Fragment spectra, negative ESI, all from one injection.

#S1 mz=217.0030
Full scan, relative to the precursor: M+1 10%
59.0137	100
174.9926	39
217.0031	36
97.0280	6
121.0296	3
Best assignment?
Losses from the precursor: C2H2O to 174.9926. Small ions: 59.0137 C2H3O2-. Elutes at 9.1 min. Collision energy 30.

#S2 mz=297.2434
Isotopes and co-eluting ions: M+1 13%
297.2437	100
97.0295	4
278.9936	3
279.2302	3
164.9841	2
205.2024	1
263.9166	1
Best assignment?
Ion C18H33O3-, likely [M-H]- of C18H34O3; structure open. Elutes at 9.1 min. Collision energy 30.

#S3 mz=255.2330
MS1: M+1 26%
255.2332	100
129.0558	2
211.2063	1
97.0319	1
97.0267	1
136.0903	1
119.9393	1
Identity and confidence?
Composition C16H31O2-; not identified further. A better scan would help confirm this. Elutes at 9.1 min. Collision energy 30.

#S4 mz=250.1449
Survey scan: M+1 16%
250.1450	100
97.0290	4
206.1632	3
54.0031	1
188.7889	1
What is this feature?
Ion formula probably C14H20NO3-. Elutes at 9.1 min. Collision energy 30.

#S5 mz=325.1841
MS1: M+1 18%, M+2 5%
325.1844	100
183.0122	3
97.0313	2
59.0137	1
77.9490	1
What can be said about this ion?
Ion formula probably C18H29O3S-. Confidence 0.54. Elutes at 9.1 min. Collision energy 30.
Ranked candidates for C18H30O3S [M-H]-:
- 27% 2-dodecylbenzenesulfonic acid, CCCCCCCCCCCCc1ccccc1S(=O)(=O)O
- 73% none of these
Peak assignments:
- 59.0137 C2H3O2-
- 183.0122 C8H7O3S-
- 325.1844 precursor

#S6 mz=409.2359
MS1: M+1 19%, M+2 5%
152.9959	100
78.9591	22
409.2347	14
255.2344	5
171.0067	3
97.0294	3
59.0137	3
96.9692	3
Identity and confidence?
Probably LPA 16:0, C19H39O7P, as [M-H]-. Confidence 0.83. Elutes at 9.1 min. Collision energy 30.
Peak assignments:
- 78.9591 O3P-
- 152.9959 C3H6O5P-
- 255.2344 C16H31O2-
- 409.2347 precursor

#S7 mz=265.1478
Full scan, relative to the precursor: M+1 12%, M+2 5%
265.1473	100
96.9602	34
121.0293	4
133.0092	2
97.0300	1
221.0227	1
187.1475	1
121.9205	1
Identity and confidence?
Likely Dodecyl sulfate, CCCCCCCCCCCCOS(=O)(=O)O or a close isomer (C12H26O4S, [M-H]-). Class: Organic sulfuric acids and derivatives. Confidence 0.74. Elutes at 9.2 min. Collision energy 30.
Ranked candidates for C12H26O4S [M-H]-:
- 74% Dodecyl sulfate, CCCCCCCCCCCCOS(=O)(=O)O
- 26% none of these
Peak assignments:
- 96.9602 HO4S-
- 265.1473 precursor

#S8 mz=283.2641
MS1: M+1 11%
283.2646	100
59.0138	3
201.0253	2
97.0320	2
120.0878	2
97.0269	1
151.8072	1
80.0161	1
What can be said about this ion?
Composition C18H35O2-; not identified further. A better scan would help confirm this. Elutes at 9.2 min. Collision energy 30.

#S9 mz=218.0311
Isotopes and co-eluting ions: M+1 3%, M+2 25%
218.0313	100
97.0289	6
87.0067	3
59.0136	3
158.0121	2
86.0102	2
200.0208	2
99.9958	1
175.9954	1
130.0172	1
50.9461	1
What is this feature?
Losses from the precursor: H2O to 200.0208. Small ions: 59.0136 C2H3O2-. Elutes at 9.3 min. Collision energy 30.

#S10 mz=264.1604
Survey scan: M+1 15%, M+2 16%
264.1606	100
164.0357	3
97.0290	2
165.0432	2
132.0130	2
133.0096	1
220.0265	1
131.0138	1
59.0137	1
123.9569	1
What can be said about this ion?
Ion C15H22NO3-, likely [M-H]- of C15H23NO3; structure open. A better scan would help confirm this. Confidence 0.81. Elutes at 9.3 min. Collision energy 30.
Peak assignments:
- 59.0137 C2H3O2-
- 97.0290 C5H5O2-
- 164.0357 C8H6NO3-
- 165.0432 C8H7NO3-•
- 264.1606 precursor

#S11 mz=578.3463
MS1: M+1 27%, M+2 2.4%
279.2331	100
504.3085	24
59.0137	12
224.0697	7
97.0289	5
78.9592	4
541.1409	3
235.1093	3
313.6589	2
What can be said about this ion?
Probably LPC 18:2, C26H50NO7P, as [M+CH3COO]-. Confidence 0.86. Elutes at 9.3 min. Collision energy 30.
Peak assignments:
- 59.0137 C2H3O2-
- 97.0289 C5H5O2-
- 224.0697 C7H15NO5P-
- 279.2331 C18H31O2-
- 504.3085 C25H47NO7P- loss of C3H6O2

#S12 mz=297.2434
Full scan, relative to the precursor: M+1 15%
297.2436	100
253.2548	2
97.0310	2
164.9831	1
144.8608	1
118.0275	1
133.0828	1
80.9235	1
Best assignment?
Ion C18H33O3-, likely [M-H]- of C18H34O3; structure open. Elutes at 9.3 min. Collision energy 30.

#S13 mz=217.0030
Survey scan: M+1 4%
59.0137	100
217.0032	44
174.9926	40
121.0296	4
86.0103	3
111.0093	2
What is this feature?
Losses from the precursor: C2H2O to 174.9926. Small ions: 59.0137 C2H3O2-. Formula candidates: C7H6ClN2O4- (score 0.10, explains 87%). Elutes at 9.3 min. Collision energy 30.

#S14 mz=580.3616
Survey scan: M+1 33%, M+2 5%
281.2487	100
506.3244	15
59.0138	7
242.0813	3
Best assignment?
A weak lead: LPC 18:1, C26H52NO7P, [M+CH3COO]-. Confidence 0.51. Elutes at 9.4 min. Collision energy 30.
Peak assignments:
- 59.0138 C2H3O2-
- 281.2487 C18H33O2-
- 506.3244 C25H49NO7P- loss of C3H6O2

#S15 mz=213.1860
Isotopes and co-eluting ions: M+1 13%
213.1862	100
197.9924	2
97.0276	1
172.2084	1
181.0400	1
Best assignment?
Ion formula probably C13H25O2-. Elutes at 9.4 min. Collision energy 30.

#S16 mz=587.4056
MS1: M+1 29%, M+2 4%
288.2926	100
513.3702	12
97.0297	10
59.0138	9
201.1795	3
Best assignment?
Small ions: 59.0138 C2H3O2-. Formula candidates: C34H55N2O6- (score 0.14, explains 77%). Elutes at 9.4 min. Collision energy 30.

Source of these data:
Source: Mus musculus
Acquired on: Thermo Q Exactive Plus Orbitrap
Study design: Mouse N2A cells lacking Piezo1 were transfected with an empty tdTomato vector (mock), TMEM120A or TMEM120B. Lipid profiles were compared to test whether TMEM120A changes cellular lipid content, which could explain its inhibition of PIEZO2 channels.
Method: negative ionization, reversed phase lipidomics
Strain: N2A Piezo1 knockout cell line
Time: 48 hours after transfection
Material: Neuro2A cells
Run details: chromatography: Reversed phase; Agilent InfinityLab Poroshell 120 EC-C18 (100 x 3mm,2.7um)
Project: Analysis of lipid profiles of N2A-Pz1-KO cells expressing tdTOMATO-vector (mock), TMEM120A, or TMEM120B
